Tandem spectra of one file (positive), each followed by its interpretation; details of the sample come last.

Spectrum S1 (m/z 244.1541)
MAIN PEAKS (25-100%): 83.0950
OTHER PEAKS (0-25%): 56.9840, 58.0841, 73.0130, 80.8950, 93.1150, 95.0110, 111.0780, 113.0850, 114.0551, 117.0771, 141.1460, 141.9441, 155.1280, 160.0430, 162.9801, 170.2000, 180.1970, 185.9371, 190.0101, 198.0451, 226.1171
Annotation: Ion formula C12H22NO4+; adduct and structure open. This scan alone may not settle the call. Much of the strong signal is not assigned to this ion. Observed at 51.7 min.

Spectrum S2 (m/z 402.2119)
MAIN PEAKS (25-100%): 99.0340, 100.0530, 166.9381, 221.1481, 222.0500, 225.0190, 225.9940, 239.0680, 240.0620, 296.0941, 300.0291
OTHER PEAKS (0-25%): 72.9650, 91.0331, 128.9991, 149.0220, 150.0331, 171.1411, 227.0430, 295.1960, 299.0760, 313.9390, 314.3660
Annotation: Likely siloxane background ion. This scan alone may not settle the call. Confidence 0.93. Observed at 51.8 min.

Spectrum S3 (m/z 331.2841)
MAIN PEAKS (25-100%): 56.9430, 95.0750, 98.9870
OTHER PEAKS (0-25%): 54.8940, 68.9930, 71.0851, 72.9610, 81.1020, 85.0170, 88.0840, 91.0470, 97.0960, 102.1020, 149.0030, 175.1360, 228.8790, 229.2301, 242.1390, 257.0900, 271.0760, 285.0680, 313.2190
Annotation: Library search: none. No formula scored well. Observed at 51.7 min.

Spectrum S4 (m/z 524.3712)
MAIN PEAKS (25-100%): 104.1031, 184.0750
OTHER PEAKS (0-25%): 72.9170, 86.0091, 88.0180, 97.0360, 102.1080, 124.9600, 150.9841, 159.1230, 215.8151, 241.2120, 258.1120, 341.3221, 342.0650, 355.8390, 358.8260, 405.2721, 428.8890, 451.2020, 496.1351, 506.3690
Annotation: Ion formula C26H55NO7P+; adduct and structure open. Observed at 51.7 min.

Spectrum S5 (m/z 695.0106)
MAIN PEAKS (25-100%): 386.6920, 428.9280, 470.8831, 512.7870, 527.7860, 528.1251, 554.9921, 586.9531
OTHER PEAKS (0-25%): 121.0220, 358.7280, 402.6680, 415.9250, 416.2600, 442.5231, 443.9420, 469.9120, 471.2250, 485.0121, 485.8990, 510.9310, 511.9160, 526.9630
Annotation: Likely inorganic or metal-containing ion. Confidence 0.65. Observed at 51.8 min.

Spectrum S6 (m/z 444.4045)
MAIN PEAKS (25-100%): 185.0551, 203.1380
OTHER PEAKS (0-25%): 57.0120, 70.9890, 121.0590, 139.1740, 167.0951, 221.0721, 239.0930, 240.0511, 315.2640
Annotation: Ion formula probably C26H54NO4+. This scan alone may not settle the call. Much of the strong signal is not assigned to this ion. Observed at 51.8 min.

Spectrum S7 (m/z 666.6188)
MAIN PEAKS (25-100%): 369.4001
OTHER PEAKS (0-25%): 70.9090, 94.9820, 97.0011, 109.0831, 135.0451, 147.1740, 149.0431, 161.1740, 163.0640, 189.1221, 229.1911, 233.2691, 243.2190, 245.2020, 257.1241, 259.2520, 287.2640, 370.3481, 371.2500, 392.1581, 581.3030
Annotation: Ion formula C45H80NO2+; adduct and structure open. This scan alone may not settle the call. Observed at 51.7 min.

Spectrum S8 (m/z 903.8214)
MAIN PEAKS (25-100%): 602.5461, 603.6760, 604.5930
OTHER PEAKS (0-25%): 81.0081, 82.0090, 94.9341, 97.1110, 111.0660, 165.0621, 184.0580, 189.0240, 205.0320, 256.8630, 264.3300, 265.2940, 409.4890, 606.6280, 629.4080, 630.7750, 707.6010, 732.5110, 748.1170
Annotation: Ion formula probably C57H108NO6+. The selected precursor is its M+1 isotope peak. Observed at 51.7 min.

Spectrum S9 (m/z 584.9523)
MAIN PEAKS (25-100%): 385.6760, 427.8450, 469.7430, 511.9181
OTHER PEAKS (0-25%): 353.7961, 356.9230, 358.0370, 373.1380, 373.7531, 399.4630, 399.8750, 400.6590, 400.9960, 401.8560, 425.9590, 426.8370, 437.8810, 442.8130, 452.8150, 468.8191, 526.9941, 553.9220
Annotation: Likely inorganic or metal-containing ion. Confidence 0.65. Observed at 51.8 min.

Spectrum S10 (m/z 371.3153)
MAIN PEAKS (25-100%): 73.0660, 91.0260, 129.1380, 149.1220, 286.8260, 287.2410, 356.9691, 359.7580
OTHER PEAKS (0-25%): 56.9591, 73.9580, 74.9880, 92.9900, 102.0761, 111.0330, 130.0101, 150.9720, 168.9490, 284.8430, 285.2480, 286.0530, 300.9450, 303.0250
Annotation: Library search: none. No formula scored well. Observed at 51.8 min.

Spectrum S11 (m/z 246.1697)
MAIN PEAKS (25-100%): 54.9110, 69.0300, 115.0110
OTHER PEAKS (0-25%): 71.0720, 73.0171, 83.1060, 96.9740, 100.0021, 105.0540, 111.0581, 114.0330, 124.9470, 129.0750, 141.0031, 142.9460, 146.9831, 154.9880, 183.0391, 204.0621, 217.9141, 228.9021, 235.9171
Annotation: Ion formula probably C12H24NO4+. Much of the strong signal is not assigned to this ion. Observed at 51.8 min.

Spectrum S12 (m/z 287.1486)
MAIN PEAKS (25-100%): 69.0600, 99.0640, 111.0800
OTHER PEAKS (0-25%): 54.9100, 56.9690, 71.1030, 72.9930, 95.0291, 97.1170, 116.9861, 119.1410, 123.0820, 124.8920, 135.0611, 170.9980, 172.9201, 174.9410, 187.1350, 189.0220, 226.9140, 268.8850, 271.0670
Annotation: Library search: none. No formula scored well. Observed at 51.8 min.

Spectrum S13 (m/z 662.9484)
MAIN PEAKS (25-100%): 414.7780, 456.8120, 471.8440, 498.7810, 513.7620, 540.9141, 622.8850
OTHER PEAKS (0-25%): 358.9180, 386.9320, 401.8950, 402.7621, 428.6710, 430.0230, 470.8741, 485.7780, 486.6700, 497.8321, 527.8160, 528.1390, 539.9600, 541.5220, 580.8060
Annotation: Likely inorganic or metal-containing ion. Confidence 0.65. Observed at 51.8 min.

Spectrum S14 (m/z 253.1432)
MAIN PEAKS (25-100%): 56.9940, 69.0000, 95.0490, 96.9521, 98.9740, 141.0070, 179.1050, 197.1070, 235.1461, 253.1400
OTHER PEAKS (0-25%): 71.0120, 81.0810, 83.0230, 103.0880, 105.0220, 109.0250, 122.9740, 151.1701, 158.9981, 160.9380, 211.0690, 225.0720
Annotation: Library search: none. No formula scored well. Observed at 51.8 min.

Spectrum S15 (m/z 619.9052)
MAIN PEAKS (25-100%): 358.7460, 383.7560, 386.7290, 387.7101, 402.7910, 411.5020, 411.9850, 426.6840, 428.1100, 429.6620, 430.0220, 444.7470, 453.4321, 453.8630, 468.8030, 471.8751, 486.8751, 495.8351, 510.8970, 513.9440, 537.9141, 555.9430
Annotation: Likely inorganic or metal-containing ion. Confidence 0.65. Observed at 51.8 min.

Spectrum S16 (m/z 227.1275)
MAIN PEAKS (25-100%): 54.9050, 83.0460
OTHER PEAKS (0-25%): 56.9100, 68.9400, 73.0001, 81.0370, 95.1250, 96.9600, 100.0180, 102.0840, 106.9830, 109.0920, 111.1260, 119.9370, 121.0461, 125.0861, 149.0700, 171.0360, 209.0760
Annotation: Ion formula C12H19O4+; adduct and structure open. This scan alone may not settle the call. Much of the strong signal is not assigned to this ion. Observed at 51.8 min.

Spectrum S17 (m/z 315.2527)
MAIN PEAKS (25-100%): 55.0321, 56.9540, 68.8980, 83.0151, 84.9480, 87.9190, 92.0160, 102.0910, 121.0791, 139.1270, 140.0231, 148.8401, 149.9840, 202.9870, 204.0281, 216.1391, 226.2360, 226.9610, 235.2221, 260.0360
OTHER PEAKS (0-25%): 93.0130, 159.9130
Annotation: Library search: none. No formula scored well. Observed at 51.7 min.

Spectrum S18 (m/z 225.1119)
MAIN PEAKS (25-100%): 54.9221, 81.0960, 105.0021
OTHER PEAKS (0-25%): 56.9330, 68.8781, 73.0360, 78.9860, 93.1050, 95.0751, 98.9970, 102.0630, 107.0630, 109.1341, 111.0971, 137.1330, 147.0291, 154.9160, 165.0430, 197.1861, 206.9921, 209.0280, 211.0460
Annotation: Ion formula C12H17O4+; adduct and structure open. This scan alone may not settle the call. Observed at 51.8 min.

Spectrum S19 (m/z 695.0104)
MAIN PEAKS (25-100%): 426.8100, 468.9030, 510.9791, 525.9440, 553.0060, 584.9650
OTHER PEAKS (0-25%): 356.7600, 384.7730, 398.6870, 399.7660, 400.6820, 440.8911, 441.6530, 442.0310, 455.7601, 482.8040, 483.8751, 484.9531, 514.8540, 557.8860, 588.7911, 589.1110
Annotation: Likely inorganic or metal-containing ion. Confidence 0.65. Observed at 51.7 min.

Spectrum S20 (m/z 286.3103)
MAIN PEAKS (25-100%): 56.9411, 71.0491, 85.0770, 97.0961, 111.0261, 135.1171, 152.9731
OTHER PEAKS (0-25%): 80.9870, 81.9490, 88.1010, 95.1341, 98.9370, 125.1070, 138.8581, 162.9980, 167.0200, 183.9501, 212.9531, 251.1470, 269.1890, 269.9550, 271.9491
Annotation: Ion formula probably C18H40NO+. Much of the strong signal is not assigned to this ion. Observed at 51.7 min.

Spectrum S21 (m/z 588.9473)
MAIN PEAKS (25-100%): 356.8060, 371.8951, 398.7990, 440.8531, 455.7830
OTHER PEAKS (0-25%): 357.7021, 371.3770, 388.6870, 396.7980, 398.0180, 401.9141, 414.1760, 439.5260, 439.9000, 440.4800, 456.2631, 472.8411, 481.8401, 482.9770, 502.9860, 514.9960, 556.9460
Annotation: Likely inorganic or metal-containing ion. Confidence 0.65. Observed at 51.8 min.

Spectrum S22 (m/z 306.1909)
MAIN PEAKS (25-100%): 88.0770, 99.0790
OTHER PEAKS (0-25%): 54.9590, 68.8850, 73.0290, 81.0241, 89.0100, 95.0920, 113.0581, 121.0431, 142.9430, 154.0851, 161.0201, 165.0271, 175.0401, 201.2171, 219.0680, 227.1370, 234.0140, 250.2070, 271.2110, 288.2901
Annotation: Ion formula probably C14H28NO6+. This scan alone may not settle the call. Observed at 51.8 min.

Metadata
Species: Homo sapiens
MS platform: Orbitrap Eclipse
Preparation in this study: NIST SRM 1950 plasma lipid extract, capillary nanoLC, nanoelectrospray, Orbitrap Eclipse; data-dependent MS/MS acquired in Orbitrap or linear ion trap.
Study design: Lipidomics of NIST SRM 1950 reference plasma was used to test a capillary LC/nanoelectrospray method on an Orbitrap Tribrid instrument. MS/MS acquisition in the Orbitrap analyzer was compared with acquisition in the quadrupole linear ion trap (QLT), each in triplicate.
Sample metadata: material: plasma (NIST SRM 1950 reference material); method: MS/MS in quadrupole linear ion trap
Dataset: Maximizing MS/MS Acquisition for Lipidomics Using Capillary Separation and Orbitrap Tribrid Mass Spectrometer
